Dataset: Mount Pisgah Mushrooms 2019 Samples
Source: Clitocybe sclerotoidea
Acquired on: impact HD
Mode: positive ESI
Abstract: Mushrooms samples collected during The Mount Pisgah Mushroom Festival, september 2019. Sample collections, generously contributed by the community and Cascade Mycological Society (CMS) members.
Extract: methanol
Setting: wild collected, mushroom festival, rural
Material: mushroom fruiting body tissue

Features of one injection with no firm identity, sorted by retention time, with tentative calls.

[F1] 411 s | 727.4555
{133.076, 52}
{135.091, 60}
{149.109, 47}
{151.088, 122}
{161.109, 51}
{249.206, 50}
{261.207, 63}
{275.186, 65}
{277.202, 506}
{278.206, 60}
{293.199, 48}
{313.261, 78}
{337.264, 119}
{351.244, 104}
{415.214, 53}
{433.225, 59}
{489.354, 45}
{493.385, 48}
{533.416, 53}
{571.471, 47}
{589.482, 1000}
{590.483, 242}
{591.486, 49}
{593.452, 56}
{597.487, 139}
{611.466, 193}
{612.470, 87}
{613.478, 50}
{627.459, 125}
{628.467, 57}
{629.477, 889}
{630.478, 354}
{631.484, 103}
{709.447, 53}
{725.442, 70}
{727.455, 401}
Neutral losses: H3PO4 to 629.477. Small ions: 135.091 C8H11N2+, 133.076 C8H9N2+. Formula: undetermined. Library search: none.

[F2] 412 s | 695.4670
{261.207, 81} C14H29O4+
{317.236, 41}
{337.263, 70}
{523.449, 96}
{524.450, 43}
{541.459, 128} C36H61O3+ (C3H7O5P lost)
{542.463, 51}
{597.487, 1000} C39H65O4+ (H3PO4 lost)
{598.490, 490}
{599.495, 114}
{695.465, 167} C39H68O8P+ (precursor)
Tentative composition C39H68O8P+.

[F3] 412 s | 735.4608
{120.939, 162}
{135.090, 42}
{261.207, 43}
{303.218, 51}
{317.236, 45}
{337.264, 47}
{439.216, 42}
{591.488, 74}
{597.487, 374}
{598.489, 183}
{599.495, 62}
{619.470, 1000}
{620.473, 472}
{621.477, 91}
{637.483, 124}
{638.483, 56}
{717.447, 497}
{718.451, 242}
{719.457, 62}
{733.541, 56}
Tentative composition C39H69NaO9P+. This scan alone may not settle the call.

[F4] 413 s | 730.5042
{95.055, 59}
{109.072, 42}
{120.939, 61}
{121.074, 53}
{135.090, 52}
{147.092, 40}
{149.109, 66}
{151.088, 97}
{161.110, 61}
{261.208, 90}
{263.222, 40} C14H31O4+
{277.202, 504} C14H29O5+
{278.205, 119}
{313.264, 73}
{317.235, 73}
{320.247, 56}
{337.263, 87}
{351.241, 106} C20H33NO4+•
{493.385, 83}
{533.418, 76} C33H57O5+ (C6H16NO4P lost)
{589.482, 1000} C37H65O5+ (C2H8NO4P lost)
{590.485, 451}
{591.490, 97}
{597.487, 370}
{598.490, 110}
{619.470, 449} C34H68O7P+ (C5H5NO2 lost)
{620.470, 41}
{629.476, 182}
{630.481, 77}
{631.488, 41}
{637.482, 51} C34H70O8P+ (C5H3NO lost)
{643.423, 66}
{717.449, 206}
{727.458, 68}
{730.503, 82} C39H73NO9P+ (precursor)
Likely the lipid PE 34:3;O (C39H72NO9P, [M+H]+). This scan alone may not settle the call.

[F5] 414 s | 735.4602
{88.081, 46}
{120.939, 161}
{261.206, 51} C14H29O4+
{303.220, 148}
{317.236, 64}
{337.263, 79}
{359.247, 40}
{439.216, 42}
{475.240, 46}
{591.490, 67}
{597.487, 444} C37H66NaO4+ (C2H3O5P lost)
{598.491, 194}
{599.494, 66}
{619.469, 1000}
{620.473, 430}
{621.477, 117}
{635.463, 48}
{637.481, 104} C39H66NaO5+ (H3PO4 lost)
{638.481, 47}
{639.497, 76} C39H68NaO5+ (HO4P lost)
{717.447, 575} C39H67NaO8P+ (H2O lost)
{718.451, 258}
{719.458, 61}
Tentative composition C39H69NaO9P+. This scan alone may not settle the call.

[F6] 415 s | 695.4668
{261.206, 74} C14H29O4+
{337.264, 76}
{523.448, 100}
{524.453, 42}
{541.460, 114} C36H61O3+ (C3H7O5P lost)
{542.462, 48}
{597.487, 1000} C39H65O4+ (H3PO4 lost)
{598.489, 468}
{599.496, 130}
{693.525, 42}
{695.469, 211} C39H68O8P+ (precursor)
Tentative composition C39H68O8P+.

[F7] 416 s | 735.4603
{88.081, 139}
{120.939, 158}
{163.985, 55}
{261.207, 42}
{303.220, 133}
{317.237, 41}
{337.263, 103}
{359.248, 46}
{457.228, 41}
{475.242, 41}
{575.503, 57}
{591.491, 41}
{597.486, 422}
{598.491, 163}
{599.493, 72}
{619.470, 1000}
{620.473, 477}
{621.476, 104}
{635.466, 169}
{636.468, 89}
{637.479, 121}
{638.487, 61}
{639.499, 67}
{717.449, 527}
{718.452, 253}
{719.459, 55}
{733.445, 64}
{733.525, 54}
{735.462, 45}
Tentative composition C39H69NaO9P+. This scan alone may not settle the call.

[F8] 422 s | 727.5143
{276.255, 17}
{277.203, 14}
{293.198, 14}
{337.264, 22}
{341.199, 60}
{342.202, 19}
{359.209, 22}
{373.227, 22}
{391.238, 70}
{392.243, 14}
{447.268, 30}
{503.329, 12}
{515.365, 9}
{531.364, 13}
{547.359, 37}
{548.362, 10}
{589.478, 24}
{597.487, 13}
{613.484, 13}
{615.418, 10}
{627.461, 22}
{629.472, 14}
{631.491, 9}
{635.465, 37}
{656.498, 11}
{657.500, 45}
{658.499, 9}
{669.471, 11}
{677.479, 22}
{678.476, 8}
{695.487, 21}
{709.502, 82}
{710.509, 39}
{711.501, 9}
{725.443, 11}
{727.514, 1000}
Neutral losses: H2O to 709.502, CH4O to 695.487. Formula: undetermined. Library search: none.
